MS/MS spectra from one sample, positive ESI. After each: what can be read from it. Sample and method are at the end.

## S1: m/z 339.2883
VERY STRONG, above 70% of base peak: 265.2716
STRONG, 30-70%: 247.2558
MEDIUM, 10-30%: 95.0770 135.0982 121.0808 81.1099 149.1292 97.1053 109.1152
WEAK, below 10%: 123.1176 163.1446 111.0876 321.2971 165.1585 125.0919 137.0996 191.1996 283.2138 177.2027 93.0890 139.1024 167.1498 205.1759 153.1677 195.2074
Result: The ion is C21H39O3+. This scan alone may not settle the call. Much of the strong signal is not assigned to this ion. RT = 23.3 min

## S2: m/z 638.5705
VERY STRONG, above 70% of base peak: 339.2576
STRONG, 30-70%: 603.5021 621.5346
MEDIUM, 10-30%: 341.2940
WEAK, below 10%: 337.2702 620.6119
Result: Reads as inorganic or metal-containing ion. Confidence 0.80. RT = 23.3 min

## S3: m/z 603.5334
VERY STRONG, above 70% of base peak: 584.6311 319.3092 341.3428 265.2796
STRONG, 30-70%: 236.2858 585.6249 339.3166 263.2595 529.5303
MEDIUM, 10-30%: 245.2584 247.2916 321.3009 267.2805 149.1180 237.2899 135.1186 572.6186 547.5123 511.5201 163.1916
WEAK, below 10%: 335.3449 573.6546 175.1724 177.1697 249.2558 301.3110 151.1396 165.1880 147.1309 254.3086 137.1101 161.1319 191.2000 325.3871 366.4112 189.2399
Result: Best ion formula, uncertain: C39H71O4+. Much of the strong signal is not assigned to this ion. RT = 23.3 min

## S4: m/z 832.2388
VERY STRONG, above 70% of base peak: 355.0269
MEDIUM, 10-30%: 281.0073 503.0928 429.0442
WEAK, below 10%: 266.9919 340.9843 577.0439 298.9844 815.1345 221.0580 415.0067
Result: Reads as siloxane background ion. This scan alone may not settle the call. Confidence 0.93. RT = 23.4 min

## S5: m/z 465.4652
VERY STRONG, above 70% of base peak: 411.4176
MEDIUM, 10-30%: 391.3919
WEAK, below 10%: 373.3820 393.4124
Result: Candidate ion formulas, none certain: C31H61O2+ 0.70. If C31H61O2+: fragment formulas: 411.4176 C27H55O2+, 391.3919 C27H51O+. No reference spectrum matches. RT = 23.6 min

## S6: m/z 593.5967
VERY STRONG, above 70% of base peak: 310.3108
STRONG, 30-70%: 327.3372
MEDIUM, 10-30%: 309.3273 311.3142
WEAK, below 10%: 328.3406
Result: Likely CCCCCCCCCCCCCCCCCC(=O)NCCNC(=O)CCCCCCCCCCCCCCCCC or a close isomer (C38H76N2O2, [M+H]+). Likely class: Fatty Acyls. Confidence 0.75. RT = 23.7 min.
Possible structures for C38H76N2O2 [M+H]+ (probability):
  CCCCCCCCCCCCCCCCCC(=O)NCCNC(=O)CCCCCCCCCCCCCCCCC (0.75)
  something else (0.25)
Annotated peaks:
  327.3372 = C20H43N2O+
  310.3108 = C20H40NO+
  309.3273 = C20H41N2+

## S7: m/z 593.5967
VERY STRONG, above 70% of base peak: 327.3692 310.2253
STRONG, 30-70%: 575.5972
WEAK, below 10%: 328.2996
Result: The ion is C38H77N2O2+. This scan alone may not settle the call. Much of the strong signal is not assigned to this ion. RT = 23.7 min

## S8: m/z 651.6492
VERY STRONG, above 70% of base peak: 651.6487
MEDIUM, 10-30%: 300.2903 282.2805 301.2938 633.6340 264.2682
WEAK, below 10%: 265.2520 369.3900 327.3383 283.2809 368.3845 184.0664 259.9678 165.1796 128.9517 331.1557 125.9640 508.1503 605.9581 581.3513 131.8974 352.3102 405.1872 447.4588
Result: Reads as inorganic or metal-containing ion. This scan alone may not settle the call. Confidence 0.78. RT = 23.8 min

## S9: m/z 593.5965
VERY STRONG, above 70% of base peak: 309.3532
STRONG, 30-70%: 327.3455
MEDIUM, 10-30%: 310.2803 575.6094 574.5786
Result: Best ion formula, uncertain: C38H77N2O2+. This scan alone may not settle the call. RT = 23.9 min

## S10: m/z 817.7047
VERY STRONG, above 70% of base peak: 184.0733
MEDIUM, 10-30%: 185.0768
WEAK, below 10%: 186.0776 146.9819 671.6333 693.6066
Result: Best ion formula, uncertain: C47H96N2O6P+. What was isolated is the M+2 isotope of that ion. Confidence 0.70. RT = 23.9 min

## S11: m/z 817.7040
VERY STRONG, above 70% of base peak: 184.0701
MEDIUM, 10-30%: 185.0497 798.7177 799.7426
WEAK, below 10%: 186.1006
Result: Best ion formula, uncertain: C47H96N2O6P+. What was isolated is the M+2 isotope of that ion. RT = 24.0 min

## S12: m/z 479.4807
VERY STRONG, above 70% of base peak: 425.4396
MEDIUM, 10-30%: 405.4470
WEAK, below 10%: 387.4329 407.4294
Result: Best ion formula, uncertain: C32H63O2+. This ion alone may not settle the call. Much of the strong signal is not assigned to this ion. RT = 24.1 min

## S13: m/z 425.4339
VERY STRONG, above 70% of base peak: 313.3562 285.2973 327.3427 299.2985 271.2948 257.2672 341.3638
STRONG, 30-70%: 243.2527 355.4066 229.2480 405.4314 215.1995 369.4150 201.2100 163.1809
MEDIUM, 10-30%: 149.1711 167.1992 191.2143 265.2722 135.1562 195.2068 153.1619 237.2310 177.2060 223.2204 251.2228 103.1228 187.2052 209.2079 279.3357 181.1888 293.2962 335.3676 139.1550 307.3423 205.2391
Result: Best ion formula, uncertain: C28H57O2+. Much of the strong signal is not assigned to this ion. RT = 24.1 min

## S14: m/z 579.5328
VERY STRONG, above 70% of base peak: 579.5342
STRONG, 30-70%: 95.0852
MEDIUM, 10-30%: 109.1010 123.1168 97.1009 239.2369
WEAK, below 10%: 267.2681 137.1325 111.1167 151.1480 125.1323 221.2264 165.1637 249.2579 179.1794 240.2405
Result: Best ion formula, uncertain: C37H71O4+. RT = 24.1 min.
Annotated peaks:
  579.5342 = C37H71O4+ (precursor)
  267.2681 = C18H35O+
  249.2579 = C18H33+
  239.2369 = C16H31O+
  221.2264 = C16H29+
  165.1637 = C12H21+
  151.1480 = C11H19+
  137.1325 = C10H17+
  125.1323 = C9H17+
  123.1168 = C9H15+
  111.1167 = C8H15+
  109.1010 = C8H13+
  97.1009 = C7H13+
  95.0852 = C7H11+

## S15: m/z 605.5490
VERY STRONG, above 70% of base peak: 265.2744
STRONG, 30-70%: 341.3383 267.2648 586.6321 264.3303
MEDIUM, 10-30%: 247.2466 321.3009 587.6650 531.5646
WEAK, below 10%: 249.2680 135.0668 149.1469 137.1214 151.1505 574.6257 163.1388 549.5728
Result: Best ion formula, uncertain: C39H73O4+. RT = 24.1 min

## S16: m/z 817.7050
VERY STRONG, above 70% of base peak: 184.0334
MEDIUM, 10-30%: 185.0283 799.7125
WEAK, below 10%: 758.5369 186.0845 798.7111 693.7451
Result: Best ion formula, uncertain: C47H96N2O6P+. What was isolated is the M+2 isotope of that ion. RT = 24.2 min

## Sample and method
Organism or sample type: Homo sapiens
Extract: modified Folch chloroform/methanol
Method: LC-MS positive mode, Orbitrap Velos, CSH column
Material: plasma
Dataset: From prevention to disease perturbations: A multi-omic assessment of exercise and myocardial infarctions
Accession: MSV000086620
